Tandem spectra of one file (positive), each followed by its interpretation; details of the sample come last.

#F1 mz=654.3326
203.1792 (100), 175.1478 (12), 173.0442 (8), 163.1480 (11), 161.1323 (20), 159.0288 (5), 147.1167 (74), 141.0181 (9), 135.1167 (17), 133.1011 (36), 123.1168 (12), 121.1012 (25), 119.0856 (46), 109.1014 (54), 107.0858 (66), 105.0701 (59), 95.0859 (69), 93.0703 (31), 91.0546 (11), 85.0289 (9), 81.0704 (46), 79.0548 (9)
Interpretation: Likely formula C29H48O15 ([M+NH4]+, ion C29H52NO15+). Observed at 3.9 min.
Peaks: 203.1792 C15H23+; 175.1478 C13H19+; 173.0442 C7H9O5+; 163.1480 C12H19+; 161.1323 C12H17+; 159.0288 C6H7O5+; 147.1167 C11H15+; 141.0181 C6H5O4+; 135.1167 C10H15+; 133.1011 C10H13+; 123.1168 C9H15+; 121.1012 C9H13+; 119.0856 C9H11+; 109.1014 C8H13+; 107.0858 C8H11+; 105.0701 C8H9+; 95.0859 C7H11+; 93.0703 C7H9+; 91.0546 C7H7+; 85.0289 C4H5O2+; 81.0704 C6H9+; 79.0548 C6H7+

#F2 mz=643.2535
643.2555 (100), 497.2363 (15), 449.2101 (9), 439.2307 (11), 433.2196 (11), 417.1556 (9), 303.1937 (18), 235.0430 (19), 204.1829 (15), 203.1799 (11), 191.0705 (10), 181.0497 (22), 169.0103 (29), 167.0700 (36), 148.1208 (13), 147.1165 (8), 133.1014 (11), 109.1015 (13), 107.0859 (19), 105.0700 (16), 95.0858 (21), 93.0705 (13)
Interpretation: Low-mass fragments fit 133.1014 C10H13+, 109.1015 C8H13+, 107.0859 C8H11+, 105.0700 C8H9+, 95.0858 C7H11+, 93.0705 C7H9+. Observed at 4.2 min.

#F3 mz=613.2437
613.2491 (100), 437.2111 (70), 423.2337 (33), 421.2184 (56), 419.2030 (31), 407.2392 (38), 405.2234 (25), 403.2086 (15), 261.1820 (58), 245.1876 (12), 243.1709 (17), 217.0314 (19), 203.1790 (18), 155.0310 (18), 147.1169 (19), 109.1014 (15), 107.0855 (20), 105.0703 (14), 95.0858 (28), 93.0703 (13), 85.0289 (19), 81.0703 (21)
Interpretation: Ion formula probably C27H42NaO14+. Observed at 4.0 min.
Peaks: 613.2491 C27H42NaO14+ (precursor); 403.2086 C21H32NaO6+; 261.1820 C15H26NaO2+; 245.1876 C15H26NaO+; 217.0314 C6H10NaO7+; 203.1790 C15H23+; 155.0310 C5H8NaO4+; 147.1169 C11H15+; 109.1014 C8H13+; 107.0855 C8H11+; 105.0703 C8H9+; 95.0858 C7H11+; 93.0703 C7H9+; 85.0289 C4H5O2+; 81.0703 C6H9+

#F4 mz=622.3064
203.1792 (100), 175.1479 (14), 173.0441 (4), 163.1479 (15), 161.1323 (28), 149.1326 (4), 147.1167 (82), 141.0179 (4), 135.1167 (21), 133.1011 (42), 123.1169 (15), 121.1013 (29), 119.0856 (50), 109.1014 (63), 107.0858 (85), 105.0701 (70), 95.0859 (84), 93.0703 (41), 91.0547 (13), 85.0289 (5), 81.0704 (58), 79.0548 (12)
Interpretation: Ion formula probably C28H48NO14+. Observed at 3.8 min.
Peaks: 203.1792 C15H23+; 175.1479 C13H19+; 173.0441 C7H9O5+; 163.1479 C12H19+; 161.1323 C12H17+; 149.1326 C11H17+; 147.1167 C11H15+; 141.0179 C6H5O4+; 135.1167 C10H15+; 133.1011 C10H13+; 123.1169 C9H15+; 121.1013 C9H13+; 119.0856 C9H11+; 109.1014 C8H13+; 107.0858 C8H11+; 105.0701 C8H9+; 95.0859 C7H11+; 93.0703 C7H9+; 91.0547 C7H7+; 85.0289 C4H5O2+; 81.0704 C6H9+; 79.0548 C6H7+

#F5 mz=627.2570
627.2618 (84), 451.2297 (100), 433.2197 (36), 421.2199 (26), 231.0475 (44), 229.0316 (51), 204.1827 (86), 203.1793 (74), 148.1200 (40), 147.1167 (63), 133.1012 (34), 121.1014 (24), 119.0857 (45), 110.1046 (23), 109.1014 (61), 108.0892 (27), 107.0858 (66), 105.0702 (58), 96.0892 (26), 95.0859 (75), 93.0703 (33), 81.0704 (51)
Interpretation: Low-mass fragments fit 147.1167 C11H15+, 133.1012 C10H13+, 121.1014 C9H13+, 119.0857 C9H11+, 109.1014 C8H13+, 107.0858 C8H11+, 105.0702 C8H9+, 95.0859 C7H11+, 93.0703 C7H9+, 81.0704 C6H9+. Observed at 3.8 min.

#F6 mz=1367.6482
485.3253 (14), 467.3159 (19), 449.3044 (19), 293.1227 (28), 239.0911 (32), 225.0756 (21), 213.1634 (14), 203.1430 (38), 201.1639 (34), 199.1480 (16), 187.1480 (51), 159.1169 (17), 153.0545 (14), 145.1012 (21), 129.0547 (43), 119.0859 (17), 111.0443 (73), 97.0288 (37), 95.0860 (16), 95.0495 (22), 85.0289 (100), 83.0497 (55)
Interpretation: Ion formula probably C64H103O31+. Observed at 3.9 min.
Peaks: 485.3253 C30H45O5+; 467.3159 C30H43O4+; 449.3044 C30H41O3+; 293.1227 C12H21O8+; 239.0911 C12H15O5+; 225.0756 C11H13O5+; 213.1634 C16H21+; 203.1430 C14H19O+; 201.1639 C15H21+; 199.1480 C15H19+; 187.1480 C14H19+; 159.1169 C12H15+; 153.0545 C8H9O3+; 145.1012 C11H13+; 129.0547 C6H9O3+; 119.0859 C9H11+; 111.0443 C6H7O2+; 97.0288 C5H5O2+; 95.0860 C7H11+; 95.0495 C6H7O+; 85.0289 C4H5O2+; 83.0497 C5H7O+

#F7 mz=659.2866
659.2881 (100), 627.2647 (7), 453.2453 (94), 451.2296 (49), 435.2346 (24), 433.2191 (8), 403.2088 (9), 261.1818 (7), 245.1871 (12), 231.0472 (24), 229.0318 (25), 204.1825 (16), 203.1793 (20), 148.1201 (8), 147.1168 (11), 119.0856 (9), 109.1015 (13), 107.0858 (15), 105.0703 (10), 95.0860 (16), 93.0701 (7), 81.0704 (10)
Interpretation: Ion formula probably C29H48NaO15+. This ion alone may not settle the call. Observed at 3.9 min.
Peaks: 659.2881 C29H48NaO15+ (precursor); 627.2647 C28H44NaO14+; 453.2453 C22H38NaO8+; 451.2296 C22H36NaO8+; 435.2346 C22H36NaO7+; 433.2191 C22H34NaO7+; 403.2088 C21H32NaO6+; 261.1818 C15H26NaO2+; 245.1871 C15H26NaO+; 231.0472 C7H12NaO7+; 229.0318 C7H10NaO7+; 203.1793 C15H23+; 147.1168 C11H15+; 119.0856 C9H11+; 109.1015 C8H13+; 107.0858 C8H11+; 105.0703 C8H9+; 95.0860 C7H11+; 93.0701 C7H9+; 81.0704 C6H9+

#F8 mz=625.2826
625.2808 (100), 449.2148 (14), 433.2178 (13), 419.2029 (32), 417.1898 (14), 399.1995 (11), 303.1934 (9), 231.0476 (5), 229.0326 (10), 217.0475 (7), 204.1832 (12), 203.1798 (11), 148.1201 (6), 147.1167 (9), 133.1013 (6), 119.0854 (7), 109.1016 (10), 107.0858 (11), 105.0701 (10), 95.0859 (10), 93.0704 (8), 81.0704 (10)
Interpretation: Low-mass fragments fit 147.1167 C11H15+, 133.1013 C10H13+, 119.0854 C9H11+, 109.1016 C8H13+, 107.0858 C8H11+, 105.0701 C8H9+, 95.0859 C7H11+, 93.0704 C7H9+, 81.0704 C6H9+. Observed at 4.2 min.

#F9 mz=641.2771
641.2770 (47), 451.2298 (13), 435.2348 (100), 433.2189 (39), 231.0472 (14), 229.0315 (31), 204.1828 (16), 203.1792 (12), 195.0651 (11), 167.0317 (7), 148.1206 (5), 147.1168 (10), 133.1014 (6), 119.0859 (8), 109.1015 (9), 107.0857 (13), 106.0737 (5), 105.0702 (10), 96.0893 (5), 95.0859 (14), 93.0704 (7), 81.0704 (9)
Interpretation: Ion formula probably C29H46NaO14+. Observed at 4.0 min.
Peaks: 641.2770 C29H46NaO14+ (precursor); 451.2298 C22H36NaO8+; 435.2348 C22H36NaO7+; 433.2189 C22H34NaO7+; 231.0472 C7H12NaO7+; 229.0315 C7H10NaO7+; 203.1792 C15H23+; 195.0651 C10H11O4+; 167.0317 C6H8NaO4+; 147.1168 C11H15+; 133.1014 C10H13+; 119.0859 C9H11+; 109.1015 C8H13+; 107.0857 C8H11+; 105.0702 C8H9+; 95.0859 C7H11+; 93.0704 C7H9+; 81.0704 C6H9+

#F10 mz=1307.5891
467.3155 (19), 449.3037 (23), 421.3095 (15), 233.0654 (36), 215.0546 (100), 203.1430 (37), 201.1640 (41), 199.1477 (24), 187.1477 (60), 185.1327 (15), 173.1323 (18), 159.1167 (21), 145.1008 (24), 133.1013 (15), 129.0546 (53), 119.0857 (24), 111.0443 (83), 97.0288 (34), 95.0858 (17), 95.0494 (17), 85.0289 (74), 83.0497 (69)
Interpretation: Tentatively CC(=O)OC1C(C)OC(OC(=O)C23CCC(C)(C)CC2C2=CCC4C5(C)CC(O)C(OC6OC(C(=O)O)C(O)C(OC7OCC(O)C(O)C7O)C6O)C(C)(C(=O)O)C5CCC4(C)C2(C)CC3)C(OC2OC(C)C(OC3OC(CO)C(O)C(O)C3O)C(O)C2O)C1O or a related isomer (C61H94O30, [M+H]+). Observed at 3.9 min.
Peaks: 467.3155 C30H43O4+; 421.3095 C29H41O2+; 233.0654 C9H13O7+; 215.0546 C9H11O6+; 203.1430 C14H19O+; 201.1640 C15H21+; 199.1477 C15H19+; 187.1477 C14H19+; 185.1327 C14H17+; 173.1323 C13H17+; 159.1167 C12H15+; 145.1008 C11H13+; 133.1013 C10H13+; 129.0546 C6H9O3+; 119.0857 C9H11+; 111.0443 C6H7O2+; 97.0288 C5H5O2+; 95.0858 C7H11+; 95.0494 C6H7O+; 85.0289 C4H5O2+; 83.0497 C5H7O+

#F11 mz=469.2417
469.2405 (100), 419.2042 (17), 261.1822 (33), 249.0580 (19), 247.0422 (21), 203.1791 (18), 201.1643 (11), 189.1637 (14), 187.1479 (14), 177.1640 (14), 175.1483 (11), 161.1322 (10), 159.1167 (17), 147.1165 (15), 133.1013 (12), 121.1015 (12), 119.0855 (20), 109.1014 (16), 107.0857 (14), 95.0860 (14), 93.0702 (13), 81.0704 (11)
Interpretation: Low-mass fragments fit 161.1322 C12H17+, 159.1167 C12H15+, 133.1013 C10H13+, 121.1015 C9H13+, 119.0855 C9H11+, 109.1014 C8H13+, 107.0857 C8H11+, 95.0860 C7H11+, 93.0702 C7H9+, 81.0704 C6H9+. Tentative formulas, best first: C22H38NaO9+ 0.15. Observed at 4.2 min.

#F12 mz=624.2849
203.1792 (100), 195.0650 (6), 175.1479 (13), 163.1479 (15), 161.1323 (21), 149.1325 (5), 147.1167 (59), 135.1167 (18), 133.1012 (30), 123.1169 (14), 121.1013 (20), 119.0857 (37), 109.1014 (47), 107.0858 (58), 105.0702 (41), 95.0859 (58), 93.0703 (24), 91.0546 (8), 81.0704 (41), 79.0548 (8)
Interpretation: Likely formula C27H42O15 ([M+NH4]+, ion C27H46NO15+). Observed at 4.0 min.
Peaks: 203.1792 C15H23+; 195.0650 C10H11O4+; 175.1479 C13H19+; 163.1479 C12H19+; 161.1323 C12H17+; 149.1325 C11H17+; 147.1167 C11H15+; 135.1167 C10H15+; 133.1012 C10H13+; 123.1169 C9H15+; 121.1013 C9H13+; 119.0857 C9H11+; 109.1014 C8H13+; 107.0858 C8H11+; 105.0702 C8H9+; 95.0859 C7H11+; 93.0703 C7H9+; 91.0546 C7H7+; 81.0704 C6H9+; 79.0548 C6H7+

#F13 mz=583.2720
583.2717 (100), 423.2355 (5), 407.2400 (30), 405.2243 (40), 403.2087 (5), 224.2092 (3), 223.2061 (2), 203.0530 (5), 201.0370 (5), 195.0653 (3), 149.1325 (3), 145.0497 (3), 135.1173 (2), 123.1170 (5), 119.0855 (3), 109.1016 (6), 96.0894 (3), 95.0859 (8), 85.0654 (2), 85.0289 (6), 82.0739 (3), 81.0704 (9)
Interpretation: Ion formula probably C27H44NaO12+. Observed at 3.8 min.
Peaks: 583.2717 C27H44NaO12+ (precursor); 423.2355 C21H36NaO7+; 407.2400 C21H36NaO6+; 405.2243 C21H34NaO6+; 403.2087 C21H32NaO6+; 223.2061 C15H27O+; 203.0530 C6H12NaO6+; 201.0370 C6H10NaO6+; 195.0653 C10H11O4+; 149.1325 C11H17+; 145.0497 C6H9O4+; 135.1173 C10H15+; 123.1170 C9H15+; 119.0855 C9H11+; 109.1016 C8H13+; 95.0859 C7H11+; 85.0654 C5H9O+; 85.0289 C4H5O2+; 81.0704 C6H9+

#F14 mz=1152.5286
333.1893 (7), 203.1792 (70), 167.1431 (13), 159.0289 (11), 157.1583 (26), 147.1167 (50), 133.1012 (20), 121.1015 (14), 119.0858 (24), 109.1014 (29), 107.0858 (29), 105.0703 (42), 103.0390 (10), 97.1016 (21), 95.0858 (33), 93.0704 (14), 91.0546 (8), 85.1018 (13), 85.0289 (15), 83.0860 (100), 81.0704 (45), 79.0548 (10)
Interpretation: Low-mass fragments fit 167.1431 C11H19O+, 159.0289 C6H7O5+, 147.1167 C11H15+, 133.1012 C10H13+, 121.1015 C9H13+, 119.0858 C9H11+, 109.1014 C8H13+, 107.0858 C8H11+, 105.0703 C8H9+, 103.0390 C4H7O3+, 97.1016 C7H13+, 95.0858 C7H11+, 93.0704 C7H9+, 91.0546 C7H7+, 85.0289 C4H5O2+, 83.0860 C6H11+, 81.0704 C6H9+. Observed at 4.1 min.

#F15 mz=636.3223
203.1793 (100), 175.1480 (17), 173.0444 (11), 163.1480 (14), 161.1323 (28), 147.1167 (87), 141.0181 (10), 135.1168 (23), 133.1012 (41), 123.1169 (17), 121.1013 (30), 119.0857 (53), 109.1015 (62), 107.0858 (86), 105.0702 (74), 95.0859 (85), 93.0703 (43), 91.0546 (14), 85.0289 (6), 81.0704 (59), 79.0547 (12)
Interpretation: Likely formula C29H46O14 ([M+NH4]+, ion C29H50NO14+). Observed at 4.0 min.
Peaks: 203.1793 C15H23+; 175.1480 C13H19+; 173.0444 C7H9O5+; 163.1480 C12H19+; 161.1323 C12H17+; 147.1167 C11H15+; 141.0181 C6H5O4+; 135.1168 C10H15+; 133.1012 C10H13+; 123.1169 C9H15+; 121.1013 C9H13+; 119.0857 C9H11+; 109.1015 C8H13+; 107.0858 C8H11+; 105.0702 C8H9+; 95.0859 C7H11+; 93.0703 C7H9+; 91.0546 C7H7+; 85.0289 C4H5O2+; 81.0704 C6H9+; 79.0547 C6H7+

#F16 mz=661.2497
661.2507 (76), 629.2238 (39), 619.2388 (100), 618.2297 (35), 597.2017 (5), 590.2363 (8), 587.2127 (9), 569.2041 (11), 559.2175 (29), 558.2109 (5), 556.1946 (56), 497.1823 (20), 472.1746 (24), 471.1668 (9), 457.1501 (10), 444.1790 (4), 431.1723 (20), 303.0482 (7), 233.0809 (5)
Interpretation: Neutral losses: CH4O to 629.2238. Tentative formulas, best first: C34H37N4O10+ 0.10. Observed at 4.2 min.

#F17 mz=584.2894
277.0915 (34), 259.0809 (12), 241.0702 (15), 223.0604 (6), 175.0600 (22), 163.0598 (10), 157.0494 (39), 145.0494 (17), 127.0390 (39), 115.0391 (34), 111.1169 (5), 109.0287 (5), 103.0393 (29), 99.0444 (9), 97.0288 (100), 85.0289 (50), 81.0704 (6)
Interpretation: Low-mass fragments fit 157.0494 C7H9O4+, 145.0494 C6H9O4+, 127.0390 C6H7O3+, 115.0391 C5H7O3+, 111.1169 C8H15+, 103.0393 C4H7O3+, 99.0444 C5H7O2+, 97.0288 C5H5O2+, 85.0289 C4H5O2+, 81.0704 C6H9+. Observed at 3.9 min.

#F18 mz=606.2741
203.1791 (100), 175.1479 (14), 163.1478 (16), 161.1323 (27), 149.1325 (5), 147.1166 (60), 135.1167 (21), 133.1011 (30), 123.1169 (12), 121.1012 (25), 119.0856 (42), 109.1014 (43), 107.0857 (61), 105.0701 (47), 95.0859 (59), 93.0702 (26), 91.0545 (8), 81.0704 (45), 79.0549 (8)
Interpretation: Likely formula C27H40O14 ([M+NH4]+, ion C27H44NO14+). Observed at 4.2 min.
Peaks: 203.1791 C15H23+; 175.1479 C13H19+; 163.1478 C12H19+; 161.1323 C12H17+; 149.1325 C11H17+; 147.1166 C11H15+; 135.1167 C10H15+; 133.1011 C10H13+; 123.1169 C9H15+; 121.1012 C9H13+; 119.0856 C9H11+; 109.1014 C8H13+; 107.0857 C8H11+; 105.0701 C8H9+; 95.0859 C7H11+; 93.0702 C7H9+; 91.0545 C7H7+; 81.0704 C6H9+; 79.0549 C6H7+

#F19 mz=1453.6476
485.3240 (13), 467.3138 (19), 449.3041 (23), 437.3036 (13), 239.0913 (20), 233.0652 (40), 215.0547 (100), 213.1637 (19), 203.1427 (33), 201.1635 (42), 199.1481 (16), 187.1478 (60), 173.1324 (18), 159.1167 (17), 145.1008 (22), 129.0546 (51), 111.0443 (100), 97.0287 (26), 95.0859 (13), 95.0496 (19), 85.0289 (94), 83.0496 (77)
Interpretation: Low-mass fragments fit 173.1324 C13H17+, 159.1167 C12H15+, 129.0546 C6H9O3+, 111.0443 C6H7O2+, 97.0287 C5H5O2+, 95.0859 C7H11+, 95.0496 C6H7O+, 85.0289 C4H5O2+, 83.0496 C5H7O+. Observed at 3.9 min.

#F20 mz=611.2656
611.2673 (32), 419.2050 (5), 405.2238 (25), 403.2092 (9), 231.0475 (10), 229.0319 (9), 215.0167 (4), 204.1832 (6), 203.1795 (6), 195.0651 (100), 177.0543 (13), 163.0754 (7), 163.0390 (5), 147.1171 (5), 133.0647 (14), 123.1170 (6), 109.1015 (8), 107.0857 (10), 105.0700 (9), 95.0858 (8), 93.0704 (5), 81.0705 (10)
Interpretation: Low-mass fragments fit 123.1170 C9H15+, 109.1015 C8H13+, 107.0857 C8H11+, 105.0700 C8H9+, 95.0858 C7H11+. Observed at 4.0 min.

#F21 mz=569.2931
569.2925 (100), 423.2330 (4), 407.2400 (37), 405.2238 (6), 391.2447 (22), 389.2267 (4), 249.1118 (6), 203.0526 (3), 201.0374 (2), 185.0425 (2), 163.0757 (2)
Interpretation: Likely formula C27H46O11 ([M+Na]+, ion C27H46NaO11+). Observed at 4.0 min.
Peaks: 569.2925 C27H46NaO11+ (precursor); 407.2400 C21H36NaO6+; 249.1118 C14H17O4+; 203.0526 C6H12NaO6+; 201.0374 C6H10NaO6+; 185.0425 C6H10NaO5+; 163.0757 C10H11O2+

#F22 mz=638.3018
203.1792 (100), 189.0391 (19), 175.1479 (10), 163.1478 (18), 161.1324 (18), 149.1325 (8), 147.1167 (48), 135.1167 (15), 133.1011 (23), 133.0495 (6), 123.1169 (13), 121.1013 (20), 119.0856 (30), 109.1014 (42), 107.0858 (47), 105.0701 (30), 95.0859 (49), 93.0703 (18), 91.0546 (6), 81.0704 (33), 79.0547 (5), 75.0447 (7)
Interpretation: Likely formula C28H44O15 ([M+NH4]+, ion C28H48NO15+). Observed at 4.1 min.
Peaks: 203.1792 C15H23+; 189.0391 C7H9O6+; 175.1479 C13H19+; 163.1478 C12H19+; 161.1324 C12H17+; 149.1325 C11H17+; 147.1167 C11H15+; 135.1167 C10H15+; 133.1011 C10H13+; 133.0495 C5H9O4+; 123.1169 C9H15+; 121.1013 C9H13+; 119.0856 C9H11+; 109.1014 C8H13+; 107.0858 C8H11+; 105.0701 C8H9+; 95.0859 C7H11+; 93.0703 C7H9+; 91.0546 C7H7+; 81.0704 C6H9+; 79.0547 C6H7+; 75.0447 C3H7O2+

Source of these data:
Species: Stachytarpheta cayennensis
Mass spectrometer: Q Exactive
Run details: extract: methanol-water (4:1); latitude and longitude as deposited: 21.59 N, 157.96 W; method: C18 reverse phase, positive mode, Q Exactive; material: plant
Study: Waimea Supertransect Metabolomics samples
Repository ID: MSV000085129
